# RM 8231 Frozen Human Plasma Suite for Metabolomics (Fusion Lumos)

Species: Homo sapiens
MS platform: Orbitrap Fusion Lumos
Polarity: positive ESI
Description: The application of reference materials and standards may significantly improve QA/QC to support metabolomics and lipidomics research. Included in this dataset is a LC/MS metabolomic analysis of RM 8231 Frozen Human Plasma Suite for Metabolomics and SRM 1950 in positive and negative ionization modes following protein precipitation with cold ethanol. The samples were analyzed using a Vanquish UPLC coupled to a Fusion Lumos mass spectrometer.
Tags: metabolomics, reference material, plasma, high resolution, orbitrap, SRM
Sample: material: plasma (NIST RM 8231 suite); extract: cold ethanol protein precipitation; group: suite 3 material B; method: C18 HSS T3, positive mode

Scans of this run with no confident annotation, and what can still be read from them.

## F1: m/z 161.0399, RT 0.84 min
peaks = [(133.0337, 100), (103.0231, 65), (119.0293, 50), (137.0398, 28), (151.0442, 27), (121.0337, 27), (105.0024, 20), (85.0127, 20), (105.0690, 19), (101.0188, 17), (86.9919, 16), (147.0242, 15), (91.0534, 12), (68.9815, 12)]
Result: Neutral losses: C2H2O to 119.0293, C2H4O2 to 101.0188. Formula: undetermined. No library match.

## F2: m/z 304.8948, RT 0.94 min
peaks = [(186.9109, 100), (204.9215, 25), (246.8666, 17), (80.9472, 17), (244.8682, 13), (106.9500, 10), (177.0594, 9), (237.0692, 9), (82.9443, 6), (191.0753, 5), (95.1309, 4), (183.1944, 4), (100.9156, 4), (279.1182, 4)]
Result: Likely inorganic or metal-containing ion. Confidence 0.80.

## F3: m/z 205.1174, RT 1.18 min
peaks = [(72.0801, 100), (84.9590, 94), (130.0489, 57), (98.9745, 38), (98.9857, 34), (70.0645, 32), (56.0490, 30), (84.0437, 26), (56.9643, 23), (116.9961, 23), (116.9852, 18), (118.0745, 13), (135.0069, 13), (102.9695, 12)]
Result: Likely formula C8H16N2O4 ([M+H]+, ion C8H17N2O4+).

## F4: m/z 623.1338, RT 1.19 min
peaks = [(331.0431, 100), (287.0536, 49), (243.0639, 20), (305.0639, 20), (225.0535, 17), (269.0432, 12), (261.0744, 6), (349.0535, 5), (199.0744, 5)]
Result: Candidate ion formulas, none certain: C26H27N2O16+ 0.10. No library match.

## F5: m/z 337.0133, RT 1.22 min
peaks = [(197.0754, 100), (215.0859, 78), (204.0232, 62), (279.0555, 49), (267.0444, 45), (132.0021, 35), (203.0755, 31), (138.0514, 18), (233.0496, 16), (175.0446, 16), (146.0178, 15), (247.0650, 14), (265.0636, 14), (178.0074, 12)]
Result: Formula: undetermined. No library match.

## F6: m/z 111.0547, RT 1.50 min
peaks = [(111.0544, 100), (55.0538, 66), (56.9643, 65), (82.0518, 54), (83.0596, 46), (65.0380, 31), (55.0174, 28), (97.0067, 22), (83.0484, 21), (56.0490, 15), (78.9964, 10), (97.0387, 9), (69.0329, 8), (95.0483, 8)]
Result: Tentatively Imidazole-4-acetaldehyde, O=CCc1c[nH]cn1 (C5H6N2O, [M+H]+). Confidence 0.66.
Structure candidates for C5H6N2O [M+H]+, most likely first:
  Imidazole-4-acetaldehyde, O=CCc1c[nH]cn1: 66%
  1,2-dihydropyrazine-2-carbaldehyde, O=CC1C=NC=CN1: 4%
  something else: 30%
Assigned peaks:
  111.0544 C5H7N2O+ precursor
  97.0387 C4H5N2O+ (CH2 lost)
  83.0596 C4H7N2+ (CO lost)
  69.0329 C4H5O+ (CH2N2 lost)
  56.0490 C3H6N+ (C2HNO lost)
  55.0538 C4H7+ (CN2O lost)
  55.0174 C3H3O+ (C2H4N2 lost)

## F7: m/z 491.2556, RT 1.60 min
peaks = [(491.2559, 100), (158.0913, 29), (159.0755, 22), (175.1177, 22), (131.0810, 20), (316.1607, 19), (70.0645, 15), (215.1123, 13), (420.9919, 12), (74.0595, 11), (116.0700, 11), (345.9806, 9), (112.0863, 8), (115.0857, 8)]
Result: Fragments with one fitting formula: 159.0755 C6H11N2O3+, 158.0913 C6H12N3O2+, 131.0810 C5H11N2O2+, 116.0700 C5H10NO2+, 115.0857 C5H11N2O+, 112.0863 C5H10N3+, 74.0595 C3H8NO+, 70.0645 C4H8N+. Possible markers: 70.0645 (proline immonium). Formula: undetermined. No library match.

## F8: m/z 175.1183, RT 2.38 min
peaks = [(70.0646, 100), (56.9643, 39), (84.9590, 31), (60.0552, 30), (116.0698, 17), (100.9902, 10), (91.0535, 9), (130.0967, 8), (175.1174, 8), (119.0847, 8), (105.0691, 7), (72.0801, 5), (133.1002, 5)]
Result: Tentatively Arginine, NC(N)=NCCCC(N)C(=O)O (C6H14N4O2, [M+H]+). Likely class: Carboxylic acids and derivatives. Confidence 0.59.
Structure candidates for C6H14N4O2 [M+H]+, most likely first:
  Arginine, NC(N)=NCCCC(N)C(=O)O: 59%
  something else: 41%
Assigned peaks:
  175.1174 C6H15N4O2+ precursor
  130.0967 C5H12N3O+ (CH3NO lost)
  116.0698 C5H10NO2+ (CH5N3 lost)
  72.0801 C4H10N+
  70.0646 C4H8N+

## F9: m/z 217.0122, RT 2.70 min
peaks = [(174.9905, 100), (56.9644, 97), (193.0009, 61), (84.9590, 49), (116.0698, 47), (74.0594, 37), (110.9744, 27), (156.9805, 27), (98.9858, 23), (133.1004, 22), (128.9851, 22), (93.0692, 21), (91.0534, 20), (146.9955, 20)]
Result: Probably not a sample metabolite as such: calcium adduct ion, CaC5H9N2O5+. Confidence 0.51.

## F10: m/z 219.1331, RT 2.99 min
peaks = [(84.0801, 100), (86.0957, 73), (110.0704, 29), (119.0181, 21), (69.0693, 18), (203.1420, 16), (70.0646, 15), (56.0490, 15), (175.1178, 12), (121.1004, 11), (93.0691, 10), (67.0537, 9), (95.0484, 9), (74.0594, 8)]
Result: Ion formula probably C9H19N2O4+. Confidence 0.80.
Assigned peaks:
  95.0484 C6H7O+
  93.0691 C7H9+
  86.0957 C5H12N+
  84.0801 C5H10N+
  74.0594 C3H8NO+
  70.0646 C4H8N+
  69.0693 C5H9+
  67.0537 C5H7+
  56.0490 C3H6N+

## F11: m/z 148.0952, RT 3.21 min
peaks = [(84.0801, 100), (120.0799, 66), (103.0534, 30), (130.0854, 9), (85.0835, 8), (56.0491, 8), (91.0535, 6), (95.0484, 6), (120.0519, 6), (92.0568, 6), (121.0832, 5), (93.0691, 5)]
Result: Neutral losses: CH2O2 + H2O to 84.0801. Fragments with one fitting formula: 130.0854 C6H12NO2+, 84.0801 C5H10N+, 56.0491 C3H6N+. Possible markers: 84.0801 (lysine or pipecolate immonium). Formula: undetermined. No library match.

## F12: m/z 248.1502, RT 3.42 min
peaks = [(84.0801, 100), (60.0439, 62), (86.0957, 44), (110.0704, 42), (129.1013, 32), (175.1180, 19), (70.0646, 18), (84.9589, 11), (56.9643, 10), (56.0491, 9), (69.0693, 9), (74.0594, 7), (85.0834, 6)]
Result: Fragments with one fitting formula: 129.1013 C6H13N2O+, 110.0704 C5H8N3+, 86.0957 C5H12N+, 84.0801 C5H10N+, 74.0594 C3H8NO+, 70.0646 C4H8N+, 69.0693 C5H9+, 60.0439 C2H6NO+, 56.0491 C3H6N+. Possible markers: 110.0704 (histidine immonium), 86.0957 (leucine or isoleucine immonium), 84.0801 (lysine or pipecolate immonium). Formula: undetermined. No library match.

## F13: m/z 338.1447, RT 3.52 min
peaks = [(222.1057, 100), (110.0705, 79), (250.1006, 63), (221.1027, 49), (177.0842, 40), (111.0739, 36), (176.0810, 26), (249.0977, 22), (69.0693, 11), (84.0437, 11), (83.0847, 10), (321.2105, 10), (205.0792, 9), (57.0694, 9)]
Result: Composition C14H20N5O5+; not identified further. Confidence 0.95.
Assigned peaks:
  221.1027 C12H15NO3+•
  176.0810 C9H10N3O+
  110.0705 C5H8N3+
  84.0437 C4H6NO+
  83.0847 C6H11+
  69.0693 C5H9+
  57.0694 C4H9+

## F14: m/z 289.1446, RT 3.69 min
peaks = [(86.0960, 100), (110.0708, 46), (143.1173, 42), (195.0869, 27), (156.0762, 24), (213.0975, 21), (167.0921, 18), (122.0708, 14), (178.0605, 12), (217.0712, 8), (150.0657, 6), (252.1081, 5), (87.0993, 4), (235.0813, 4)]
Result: Fragments with one fitting formula: 122.0708 C6H8N3+, 110.0708 C5H8N3+, 86.0960 C5H12N+. Possible markers: 110.0708 (histidine immonium), 86.0960 (leucine or isoleucine immonium). Formula: undetermined. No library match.

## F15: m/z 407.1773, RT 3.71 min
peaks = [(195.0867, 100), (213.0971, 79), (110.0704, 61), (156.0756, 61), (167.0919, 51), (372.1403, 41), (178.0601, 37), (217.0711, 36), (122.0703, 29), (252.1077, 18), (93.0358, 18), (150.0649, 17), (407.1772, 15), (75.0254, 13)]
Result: Likely formula C16H22N8O5 ([M+H]+, ion C16H23N8O5+). Confidence 0.72.
Structure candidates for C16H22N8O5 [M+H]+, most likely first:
  NC(Cc1cnc[nH]1)C(=O)NCC(=O)NC(Cc1cnc[nH]1)C(=O)NCC(=O)O: 11%
  NCC(=O)NC(Cc1cnc[nH]1)C(=O)NCC(=O)NC(Cc1cnc[nH]1)C(=O)O (in silico): 3%
  NC(Cc1cnc[nH]1)C(=O)NCC(=O)NCC(=O)NC(Cc1cnc[nH]1)C(=O)O (in silico): 3%
  something else: 83%
Assigned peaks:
  407.1772 C16H23N8O5+ precursor
  252.1077 C10H14N5O3+
  217.0711 C10H9N4O2+
  213.0971 C8H13N4O3+
  195.0867 C8H11N4O2+
  178.0601 C8H8N3O2+
  167.0919 C7H11N4O+
  156.0756 C6H10N3O2+
  150.0649 C7H8N3O+
  122.0703 C6H8N3+
  110.0704 C5H8N3+

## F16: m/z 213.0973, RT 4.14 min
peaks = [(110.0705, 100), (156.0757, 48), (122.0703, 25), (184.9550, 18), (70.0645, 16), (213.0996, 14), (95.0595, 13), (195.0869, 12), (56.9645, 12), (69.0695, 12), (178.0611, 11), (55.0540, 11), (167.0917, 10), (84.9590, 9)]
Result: [M+H]+ of C8H12N4O3; probably Gly-his, NCC(=O)NC(Cc1cnc[nH]1)C(=O)O or a near isomer. Confidence 0.73.
Structure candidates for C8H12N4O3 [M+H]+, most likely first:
  Gly-his, NCC(=O)NC(Cc1cnc[nH]1)C(=O)O: 73%
  something else: 27%
Assigned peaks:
  195.0869 C8H11N4O2+ (H2O lost)
  167.0917 C7H11N4O+ (CH2O2 lost)
  156.0757 C6H10N3O2+ (C2H3NO lost)
  122.0703 C6H8N3+ (C2H5NO3 lost)
  110.0705 C5H8N3+
  95.0595 C5H7N2+
  70.0645 C4H8N+
  69.0695 C5H9+
  55.0540 C4H7+

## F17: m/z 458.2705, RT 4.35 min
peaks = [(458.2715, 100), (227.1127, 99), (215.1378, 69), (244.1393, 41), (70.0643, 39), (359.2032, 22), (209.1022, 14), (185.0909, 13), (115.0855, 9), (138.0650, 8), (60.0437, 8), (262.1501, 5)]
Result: Fragments with one fitting formula: 138.0650 C6H8N3O+, 115.0855 C5H11N2O+, 70.0643 C4H8N+, 60.0437 C2H6NO+. Possible markers: 70.0643 (proline immonium). Formula: undetermined. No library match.

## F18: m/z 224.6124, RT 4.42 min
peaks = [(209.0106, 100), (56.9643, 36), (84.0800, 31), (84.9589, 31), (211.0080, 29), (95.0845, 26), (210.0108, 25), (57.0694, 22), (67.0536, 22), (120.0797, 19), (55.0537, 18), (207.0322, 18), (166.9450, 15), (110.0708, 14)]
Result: Formula: undetermined. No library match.

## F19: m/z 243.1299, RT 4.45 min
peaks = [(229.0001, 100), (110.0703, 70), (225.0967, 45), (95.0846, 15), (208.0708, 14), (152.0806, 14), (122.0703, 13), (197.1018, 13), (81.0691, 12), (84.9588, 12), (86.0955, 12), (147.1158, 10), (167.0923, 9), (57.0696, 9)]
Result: Fragments with one fitting formula: 122.0703 C6H8N3+, 110.0703 C5H8N3+, 86.0955 C5H12N+, 57.0696 C4H9+. Possible markers: 110.0703 (histidine immonium). Formula: undetermined. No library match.

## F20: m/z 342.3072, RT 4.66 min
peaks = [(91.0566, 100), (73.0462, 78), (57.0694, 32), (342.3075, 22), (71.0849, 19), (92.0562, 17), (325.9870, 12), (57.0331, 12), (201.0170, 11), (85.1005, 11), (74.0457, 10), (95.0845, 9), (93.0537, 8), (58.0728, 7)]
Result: Composition C21H41O3+; not identified further. The selected precursor is its M+1 isotope peak.

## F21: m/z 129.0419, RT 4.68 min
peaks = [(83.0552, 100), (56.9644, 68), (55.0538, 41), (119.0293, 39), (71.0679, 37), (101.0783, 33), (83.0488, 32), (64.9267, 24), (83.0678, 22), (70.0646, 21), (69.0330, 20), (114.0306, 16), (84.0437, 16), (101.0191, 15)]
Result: Fragments with one fitting formula: 84.0437 C4H6NO+, 83.0488 C5H7O+, 69.0330 C4H5O+, 55.0538 C4H7+. Possible markers: 84.0437 (glutamate or glutamine fragment). Formula: undetermined. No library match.

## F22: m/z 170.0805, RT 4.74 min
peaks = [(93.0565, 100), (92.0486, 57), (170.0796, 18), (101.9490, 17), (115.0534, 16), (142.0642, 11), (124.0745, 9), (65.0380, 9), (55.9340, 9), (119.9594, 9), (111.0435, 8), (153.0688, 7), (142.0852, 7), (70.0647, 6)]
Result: Likely formula C8H11NO3 ([M+H]+, ion C8H12NO3+). Confidence 0.71.
Structure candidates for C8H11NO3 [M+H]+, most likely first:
  pyridoxine, Cc1ncc(CO)c(CO)c1O: 12%
  2-hydroxy-1-[1-(2-hydroxyethyl)pyrrol-2-yl]ethanone, O=C(CO)c1cccn1CCO: 6%
  7-(hydroxymethyl)-2,3-dihydro-1H-pyrrolizine-1,2-diol, OCc1ccn2c1C(O)C(O)C2: 4%
  something else: 78%
Assigned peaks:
  170.0796 C8H12NO3+ precursor
  142.0852 C7H12NO2+ (CO lost)
  124.0745 C7H10NO+ (CH2O2 lost)
  111.0435 C6H7O2+ (C2H5NO lost)
  93.0565 C6H7N+•
  92.0486 C6H6N+ (C2H6O3 lost)
  70.0647 C4H8N+
  65.0380 C5H5+

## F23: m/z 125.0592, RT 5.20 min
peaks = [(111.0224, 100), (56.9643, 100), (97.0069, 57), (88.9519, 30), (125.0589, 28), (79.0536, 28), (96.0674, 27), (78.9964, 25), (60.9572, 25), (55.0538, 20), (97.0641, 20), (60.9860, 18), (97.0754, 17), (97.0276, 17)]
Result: Likely formula C7H8O2 ([M+H]+, ion C7H9O2+). Much of the strong signal is not assigned to this ion.

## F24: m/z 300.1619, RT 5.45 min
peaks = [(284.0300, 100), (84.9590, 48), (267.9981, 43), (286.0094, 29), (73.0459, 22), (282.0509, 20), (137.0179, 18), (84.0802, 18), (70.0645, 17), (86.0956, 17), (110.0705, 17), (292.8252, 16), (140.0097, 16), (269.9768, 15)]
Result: Fragments with one fitting formula: 86.0956 C5H12N+, 84.0802 C5H10N+, 70.0645 C4H8N+. Possible markers: 86.0956 (leucine or isoleucine immonium), 84.0802 (lysine or pipecolate immonium), 70.0645 (proline immonium). Formula: undetermined. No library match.

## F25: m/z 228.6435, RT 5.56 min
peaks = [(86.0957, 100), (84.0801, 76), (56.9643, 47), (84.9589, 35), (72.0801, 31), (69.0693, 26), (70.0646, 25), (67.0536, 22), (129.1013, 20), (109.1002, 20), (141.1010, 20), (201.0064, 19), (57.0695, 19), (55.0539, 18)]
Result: Formula: undetermined. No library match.

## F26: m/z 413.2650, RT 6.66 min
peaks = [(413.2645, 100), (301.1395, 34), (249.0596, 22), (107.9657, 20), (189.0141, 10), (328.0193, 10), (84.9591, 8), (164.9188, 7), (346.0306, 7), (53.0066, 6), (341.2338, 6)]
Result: [M+Na]+ of C24H38O4; a weak lead is Dioctyl Phthalate, CCCCCCCCOC(=O)c1ccccc1C(=O)OCCCCCCCC or something close to it.

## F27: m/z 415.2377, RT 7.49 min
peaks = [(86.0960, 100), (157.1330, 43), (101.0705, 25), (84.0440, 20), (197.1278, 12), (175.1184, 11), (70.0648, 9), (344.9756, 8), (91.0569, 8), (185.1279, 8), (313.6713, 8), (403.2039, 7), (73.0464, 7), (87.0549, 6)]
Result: Fragments with one fitting formula: 101.0705 C4H9N2O+, 87.0549 C3H7N2O+, 86.0960 C5H12N+, 84.0440 C4H6NO+, 70.0648 C4H8N+. Possible markers: 84.0440 (glutamate or glutamine fragment). Formula: undetermined. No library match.

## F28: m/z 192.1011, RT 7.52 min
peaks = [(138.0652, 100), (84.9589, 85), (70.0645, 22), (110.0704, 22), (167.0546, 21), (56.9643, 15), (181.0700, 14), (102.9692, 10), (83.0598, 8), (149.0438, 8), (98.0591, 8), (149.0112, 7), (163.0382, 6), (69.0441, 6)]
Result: Fragments with one fitting formula: 138.0652 C6H8N3O+, 98.0591 C5H8NO+, 83.0598 C4H7N2+, 70.0645 C4H8N+, 69.0441 C3H5N2+. Possible markers: 70.0645 (proline immonium). Formula: undetermined. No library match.

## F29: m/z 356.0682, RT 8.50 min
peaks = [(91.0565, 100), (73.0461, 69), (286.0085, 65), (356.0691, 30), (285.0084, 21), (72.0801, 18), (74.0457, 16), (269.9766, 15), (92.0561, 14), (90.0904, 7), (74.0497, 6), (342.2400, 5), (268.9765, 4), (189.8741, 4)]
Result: Fragments with one fitting formula: 90.0904 C4H12NO+, 72.0801 C4H10N+. Formula: undetermined. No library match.
